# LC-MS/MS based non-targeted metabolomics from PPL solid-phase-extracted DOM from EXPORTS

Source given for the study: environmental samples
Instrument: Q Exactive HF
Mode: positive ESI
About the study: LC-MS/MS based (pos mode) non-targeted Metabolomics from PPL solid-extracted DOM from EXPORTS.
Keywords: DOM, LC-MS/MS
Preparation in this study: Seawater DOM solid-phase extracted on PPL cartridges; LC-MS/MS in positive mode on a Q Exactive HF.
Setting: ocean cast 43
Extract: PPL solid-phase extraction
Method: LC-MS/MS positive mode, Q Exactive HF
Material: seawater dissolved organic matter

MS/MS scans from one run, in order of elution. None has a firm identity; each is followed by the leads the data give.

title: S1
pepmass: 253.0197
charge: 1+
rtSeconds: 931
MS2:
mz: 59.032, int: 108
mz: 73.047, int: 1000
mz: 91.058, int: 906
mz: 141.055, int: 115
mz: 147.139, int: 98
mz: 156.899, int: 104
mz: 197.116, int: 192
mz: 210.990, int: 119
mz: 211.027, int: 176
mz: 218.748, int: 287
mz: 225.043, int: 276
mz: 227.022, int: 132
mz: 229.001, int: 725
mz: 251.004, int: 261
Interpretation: Probably not a sample metabolite as such: iron adduct ion, FeC7H17O4S+. Estimated probability 0.92.

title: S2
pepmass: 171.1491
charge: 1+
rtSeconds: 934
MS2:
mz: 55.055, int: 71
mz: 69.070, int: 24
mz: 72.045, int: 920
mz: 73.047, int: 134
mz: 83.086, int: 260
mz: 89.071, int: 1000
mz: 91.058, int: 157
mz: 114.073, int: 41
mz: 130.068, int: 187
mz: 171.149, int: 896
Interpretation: C9H19N2O+; most likely C9H18N2O as [M+H]+. No structure assigned. Estimated probability 0.88.
Peak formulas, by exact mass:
55.055 C4H7+
72.045 C3H6NO+ (loss of C6H13N)
83.086 C6H11+ (loss of C3H8N2O)
89.071 C3H9N2O+ (loss of C6H10)
171.149 C9H19N2O+ precursor
Candidates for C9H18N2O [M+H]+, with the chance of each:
3-Cyclohexyl-1,1-dimethylurea, CN(C)C(=O)NC1CCCCC1 (0.14)
something else (0.86)

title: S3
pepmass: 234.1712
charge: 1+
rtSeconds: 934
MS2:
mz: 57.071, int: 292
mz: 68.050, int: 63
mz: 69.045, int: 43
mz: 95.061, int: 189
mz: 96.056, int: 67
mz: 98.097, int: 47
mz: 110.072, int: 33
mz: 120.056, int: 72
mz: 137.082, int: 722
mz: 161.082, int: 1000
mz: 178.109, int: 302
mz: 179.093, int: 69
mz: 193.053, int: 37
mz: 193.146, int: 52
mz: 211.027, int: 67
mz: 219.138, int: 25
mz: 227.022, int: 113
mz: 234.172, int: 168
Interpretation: C12H20N5+; most likely C12H19N5 as [M+H]+. No structure assigned. Estimated probability 0.75.
Peak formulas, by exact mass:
57.071 C4H9+
68.050 C4H6N+
69.045 C3H5N2+
95.061 C5H7N2+
96.056 C4H6N3+
98.097 C6H12N+
120.056 C6H6N3+
137.082 C6H9N4+ (loss of C6H11N)
161.082 C8H9N4+ (loss of C4H11N)
178.109 C8H12N5+ (loss of C4H8)
193.146 C10H17N4+ (loss of C2H3N)
234.172 C12H20N5+ precursor

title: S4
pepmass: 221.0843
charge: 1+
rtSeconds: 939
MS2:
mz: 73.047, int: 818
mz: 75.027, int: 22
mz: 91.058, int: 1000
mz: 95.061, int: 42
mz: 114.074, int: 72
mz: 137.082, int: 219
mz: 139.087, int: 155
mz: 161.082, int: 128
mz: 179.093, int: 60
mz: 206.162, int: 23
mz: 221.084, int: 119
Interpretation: Likely metal adduct ion. Estimated probability 0.97.

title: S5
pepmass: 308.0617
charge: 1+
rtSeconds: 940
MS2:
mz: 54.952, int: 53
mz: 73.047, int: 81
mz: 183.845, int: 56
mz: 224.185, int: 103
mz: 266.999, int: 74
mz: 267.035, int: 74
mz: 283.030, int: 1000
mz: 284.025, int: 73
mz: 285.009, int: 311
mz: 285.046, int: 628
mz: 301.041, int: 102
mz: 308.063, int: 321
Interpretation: Likely metal adduct ion. Estimated probability 0.62.

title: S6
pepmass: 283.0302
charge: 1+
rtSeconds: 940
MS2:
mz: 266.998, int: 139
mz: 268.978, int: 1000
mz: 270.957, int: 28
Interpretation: Likely inorganic or metal-containing ion. Estimated probability 0.80.

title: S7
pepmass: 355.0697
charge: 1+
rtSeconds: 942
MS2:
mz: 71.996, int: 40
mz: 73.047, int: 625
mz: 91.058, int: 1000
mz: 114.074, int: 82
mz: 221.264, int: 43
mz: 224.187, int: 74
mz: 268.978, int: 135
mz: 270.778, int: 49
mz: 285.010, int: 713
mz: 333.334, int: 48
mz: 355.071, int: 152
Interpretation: Likely siloxane background ion. Estimated probability 0.95.

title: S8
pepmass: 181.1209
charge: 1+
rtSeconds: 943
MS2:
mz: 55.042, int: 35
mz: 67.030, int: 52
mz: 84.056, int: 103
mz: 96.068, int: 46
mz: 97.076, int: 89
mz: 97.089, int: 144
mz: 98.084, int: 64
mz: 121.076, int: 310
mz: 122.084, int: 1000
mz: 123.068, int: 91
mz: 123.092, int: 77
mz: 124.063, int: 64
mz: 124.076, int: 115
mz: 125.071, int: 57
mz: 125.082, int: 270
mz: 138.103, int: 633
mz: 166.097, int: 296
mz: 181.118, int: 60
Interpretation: Small ions: 125.082 C5H9N4+, 125.071 C6H9N2O+, 124.076 C7H10NO+, 123.092 C7H11N2+, 121.076 C7H9N2+, 84.056 C3H6N3+.

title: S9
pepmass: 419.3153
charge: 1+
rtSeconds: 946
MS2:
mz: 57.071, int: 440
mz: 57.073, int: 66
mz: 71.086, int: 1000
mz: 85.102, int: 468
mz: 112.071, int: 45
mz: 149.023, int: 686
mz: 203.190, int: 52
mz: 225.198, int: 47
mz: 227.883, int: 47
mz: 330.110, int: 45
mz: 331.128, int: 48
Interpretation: C26H43O4+; most likely C26H42O4 as [M+H]+. No structure assigned. Estimated probability 0.96.
Peak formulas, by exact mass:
57.071 C4H9+
71.086 C5H11+
85.102 C6H13+
149.023 C8H5O3+
Candidates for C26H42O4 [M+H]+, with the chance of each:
Diisononyl phthalate, CC(C)CCCCCCOC(=O)c1ccccc1C(=O)OCCCCCCC(C)C (0.30)
Bis(3,5,5-trimethylhexyl) phthalate, CC(CCOC(=O)c1ccccc1C(=O)OCCC(C)CC(C)(C)C)CC(C)(C)C (0.05)
bis(2,4-dimethylheptyl) benzene-1,2-dicarboxylate, CCCC(C)CC(C)COC(=O)c1ccccc1C(=O)OCC(C)CC(C)CCC (0.03)
something else (0.62)

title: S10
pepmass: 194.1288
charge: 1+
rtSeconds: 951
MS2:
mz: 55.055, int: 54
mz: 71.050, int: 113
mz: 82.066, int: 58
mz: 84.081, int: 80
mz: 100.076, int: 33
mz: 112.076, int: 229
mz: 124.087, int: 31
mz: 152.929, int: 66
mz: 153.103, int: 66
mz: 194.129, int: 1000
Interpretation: C10H16N3O+; most likely C10H15N3O as [M+H]+. No structure assigned. Estimated probability 0.70.
Peak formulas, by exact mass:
55.055 C4H7+
71.050 C4H7O+
82.066 C5H8N+
84.081 C5H10N+
100.076 C5H10NO+ (loss of C5H6N2)
112.076 C6H10NO+ (loss of C4H6N2)
124.087 C6H10N3+ (loss of C4H6O)
153.103 C8H13N2O+ (loss of C2H3N)
194.129 C10H16N3O+ precursor

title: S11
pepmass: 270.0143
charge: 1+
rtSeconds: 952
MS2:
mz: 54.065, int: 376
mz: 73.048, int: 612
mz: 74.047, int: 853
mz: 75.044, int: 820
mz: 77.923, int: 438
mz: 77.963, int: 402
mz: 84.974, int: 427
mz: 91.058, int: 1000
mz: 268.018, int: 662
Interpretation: Likely siloxane background ion. This scan alone may not settle the call. Estimated probability 0.93.

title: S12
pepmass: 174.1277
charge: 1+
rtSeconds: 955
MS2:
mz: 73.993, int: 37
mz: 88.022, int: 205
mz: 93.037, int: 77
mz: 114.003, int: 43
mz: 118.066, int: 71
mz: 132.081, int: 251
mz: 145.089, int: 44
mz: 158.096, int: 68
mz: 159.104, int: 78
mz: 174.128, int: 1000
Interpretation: [M+H]+ of C12H15N; a weak lead is 2,2,4-Trimethyl-1,2-dihydroquinoline, CC1=CC(C)(C)Nc2ccccc21 or something close to it. Estimated probability 0.60.
Peak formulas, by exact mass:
118.066 C8H8N+ (loss of C4H8)
132.081 C9H10N+ (loss of C3H6)
145.089 C10H11N+•
159.104 C11H13N+•
174.128 C12H16N+ precursor
Candidates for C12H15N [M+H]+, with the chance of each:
2,2,4-Trimethyl-1,2-dihydroquinoline, CC1=CC(C)(C)Nc2ccccc21 (0.40)
something else (0.60)

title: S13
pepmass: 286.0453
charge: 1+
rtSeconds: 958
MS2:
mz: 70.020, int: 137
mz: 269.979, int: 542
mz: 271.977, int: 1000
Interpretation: Likely inorganic or metal-containing ion. This scan alone may not settle the call. Estimated probability 0.78.

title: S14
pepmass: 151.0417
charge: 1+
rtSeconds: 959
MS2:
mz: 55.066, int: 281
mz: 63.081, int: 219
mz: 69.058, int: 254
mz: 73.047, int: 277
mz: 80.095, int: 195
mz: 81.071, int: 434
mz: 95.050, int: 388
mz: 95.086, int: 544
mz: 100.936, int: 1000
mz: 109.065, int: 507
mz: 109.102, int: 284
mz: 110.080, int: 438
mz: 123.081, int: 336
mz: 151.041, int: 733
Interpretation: Not annotated.
